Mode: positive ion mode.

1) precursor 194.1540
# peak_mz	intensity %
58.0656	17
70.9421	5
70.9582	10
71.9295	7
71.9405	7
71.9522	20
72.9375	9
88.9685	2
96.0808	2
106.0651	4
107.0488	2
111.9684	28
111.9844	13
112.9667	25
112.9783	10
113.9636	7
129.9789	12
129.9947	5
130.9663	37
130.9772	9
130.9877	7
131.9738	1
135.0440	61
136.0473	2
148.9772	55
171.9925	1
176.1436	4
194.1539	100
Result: Tentative composition C12H20NO+. Another ion of the same compound would help confirm this. Much of the strong signal is not assigned to this ion. Retention time: 4.0 min.

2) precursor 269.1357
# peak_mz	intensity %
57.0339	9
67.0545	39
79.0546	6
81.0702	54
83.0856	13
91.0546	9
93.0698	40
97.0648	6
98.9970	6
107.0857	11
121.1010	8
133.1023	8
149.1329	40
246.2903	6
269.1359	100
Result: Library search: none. Ranked ion formulas (unconfirmed): C18H21S+ 0.61; C12H22NaO5+ 0.17. If C18H21S+: peaks explained: 149.1329 C11H17+, 121.1010 C9H13+, 107.0857 C8H11+, 93.0698 C7H9+, 91.0546 C7H7+, 83.0856 C6H11+, 81.0702 C6H9+, 79.0546 C6H7+, 67.0545 C5H7+. Retention time: 4.5 min.

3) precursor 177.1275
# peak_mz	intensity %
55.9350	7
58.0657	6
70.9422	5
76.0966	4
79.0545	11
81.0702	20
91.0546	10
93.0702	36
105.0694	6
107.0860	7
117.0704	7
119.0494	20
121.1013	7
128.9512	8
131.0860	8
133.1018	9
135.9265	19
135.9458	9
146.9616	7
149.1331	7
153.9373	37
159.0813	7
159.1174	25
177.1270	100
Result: The ion is C12H17O+. Retention time: 5.1 min.
Assigned peaks: 79.0545: C6H7+ loss of C6H10O; 81.0702: C6H9+ loss of C6H8O; 91.0546: C7H7+ loss of C5H10O; 93.0702: C7H9+ loss of C5H8O; 105.0694: C8H9+ loss of C4H8O; 107.0860: C8H11+ loss of C4H6O; 117.0704: C9H9+ loss of C3H8O; 119.0494: C8H7O+ loss of C4H10; 121.1013: C9H13+ loss of C3H4O; 131.0860: C10H11+ loss of C2H6O; 133.1018: C10H13+ loss of C2H4O; 149.1331: C11H17+ loss of CO; 159.1174: C12H15+ loss of H2O; 177.1270: C12H17O+ precursor

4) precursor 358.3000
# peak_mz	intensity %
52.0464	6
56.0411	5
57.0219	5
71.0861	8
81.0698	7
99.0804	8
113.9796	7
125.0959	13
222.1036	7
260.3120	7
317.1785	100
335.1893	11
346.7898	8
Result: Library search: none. Formula: undetermined. Low-mass fragments fit 125.0959 C8H13O+, 99.0804 C6H11O+, 81.0698 C6H9+, 71.0861 C5H11+. Retention time: 7.5 min.

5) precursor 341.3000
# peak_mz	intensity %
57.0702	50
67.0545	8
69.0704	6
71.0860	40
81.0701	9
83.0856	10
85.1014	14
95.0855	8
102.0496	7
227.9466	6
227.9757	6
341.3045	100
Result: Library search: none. Formula: undetermined. Low-mass fragments fit 95.0855 C7H11+, 85.1014 C6H13+, 83.0856 C6H11+, 81.0701 C6H9+, 71.0860 C5H11+, 69.0704 C5H9+, 67.0545 C5H7+, 57.0702 C4H9+. Retention time: 7.6 min.

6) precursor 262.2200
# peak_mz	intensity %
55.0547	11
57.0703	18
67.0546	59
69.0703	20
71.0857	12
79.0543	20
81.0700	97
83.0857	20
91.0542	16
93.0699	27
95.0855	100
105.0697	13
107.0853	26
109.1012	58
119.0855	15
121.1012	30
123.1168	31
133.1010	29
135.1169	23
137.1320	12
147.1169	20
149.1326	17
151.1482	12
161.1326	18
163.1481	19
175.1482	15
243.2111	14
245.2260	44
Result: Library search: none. Ranked ion formulas (unconfirmed): C14H32NOS+ 0.27. Low-mass fragments fit 71.0857 C5H11+, 57.0703 C4H9+, 55.0547 C4H7+. Retention time: 7.6 min.

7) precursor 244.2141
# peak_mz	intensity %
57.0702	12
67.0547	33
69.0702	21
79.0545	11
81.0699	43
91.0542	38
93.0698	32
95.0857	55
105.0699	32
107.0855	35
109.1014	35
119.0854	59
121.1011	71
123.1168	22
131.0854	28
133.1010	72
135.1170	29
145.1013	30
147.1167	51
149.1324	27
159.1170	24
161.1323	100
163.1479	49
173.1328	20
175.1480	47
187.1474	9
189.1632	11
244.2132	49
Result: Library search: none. Formula: undetermined. Retention time: 7.7 min.

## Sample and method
Organism or sample type: Mus musculus
Instrument: Q Exactive
Sex: female
Method: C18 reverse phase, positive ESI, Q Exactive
Extract: methanol-water (1:1)
Study: ABX 3D Mouse Plates 17-21
